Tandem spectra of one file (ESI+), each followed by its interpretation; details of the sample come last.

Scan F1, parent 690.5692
strong (>30%): 357.2790 [C24H37O2+]
medium (5-30%): 81.0705 [C6H9+] 83.0862 [C6H11+] 89.0603 95.0861 [C7H11+] 109.1016 [C8H13+] 135.1171 [C10H15+] 147.1169 [C11H15+] 149.1326 [C11H17+] 161.1326 [C12H17+] 215.1796 [C16H23+] 247.1694 [C16H23O2+] 261.1852 [C17H25O2+] 263.2371 [C18H31O+] 311.2732 [C23H35+] 321.2575 [C24H33+] 339.2684 [C24H35O+] 355.2633 [C24H35O2+]
Assignment: Tentatively CCCCCCCCC=CCCCCCCCC(=O)OC1CCC2(C)C(C1)CC(O)C1C2CC(O)C2(C)C(C(C)CCC(=O)O)CCC12 or a related isomer (C42H72O6, [M+NH4]+). tR 669 s.
Chance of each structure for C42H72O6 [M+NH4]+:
- CCCCCCCCC=CCCCCCCCC(=O)OC1CCC2(C)C(C1)CC(O)C1C2CC(O)C2(C)C(C(C)CCC(=O)O)CCC12, p=0.07
- CCCCCCC(O)CC=CCCCCCCCC(=O)OC1CCC2(C)C(CCC3C2CC(O)C2(C)C(C(C)CCC(=O)O)CCC32)C1 (in silico), p=0.05
- other, p=0.88

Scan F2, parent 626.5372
strong (>30%): 81.0706 [C6H9+] 83.0862 [C6H11+] 95.0861 [C7H11+] 97.1017 [C7H13+] 109.1016 [C8H13+] 121.1015 [C9H13+] 123.1171 [C9H15+] 133.1014 [C10H13+] 135.1170 [C10H15+] 147.1170 [C11H15+] 149.1327 [C11H17+] 161.1327 [C12H17+] 245.2265 [C18H29+] 261.2215 [C18H29O+] 263.2371 [C18H31O+] 279.2319 [C18H31O2+] 297.2424 [C18H33O3+]
medium (5-30%): 107.0860 [C8H11+]
Assignment: C37H72NO6+; most likely C37H68O6 as [M+NH4]+. No structure assigned. tR 669 s.

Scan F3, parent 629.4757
strong (>30%): 629.4792 [C37H66NaO6+ (precursor)]
medium (5-30%): 209.1149 [C10H18NaO3+] 335.2193 [C18H32NaO4+] 349.2350 [C19H34NaO4+]
weak (<5%): 81.0706 [C6H9+] 83.0861 [C6H11+] 89.0602 95.0860 [C7H11+] 97.1018 [C7H13+] 109.1016 [C8H13+] 121.1014 [C9H13+] 123.1173 [C9H15+] 135.1170 [C10H15+] 195.0995 [C9H16NaO3+] 279.2316 [C18H31O2+] 280.2355 333.2036 [C18H30NaO4+] 594.5186
Assignment: Tentative composition C37H66NaO6+. tR 671 s.

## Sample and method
Source: Mus musculus
Instrument: Q Exactive
Preparation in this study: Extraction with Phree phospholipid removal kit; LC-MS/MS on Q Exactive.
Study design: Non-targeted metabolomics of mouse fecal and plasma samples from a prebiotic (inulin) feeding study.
Material: feces
Extract: Phree phospholipid removal kit
Treatment: inulin prebiotic
Data set: Plasma and Fecal Samples
Tags: metabolomics, plasma
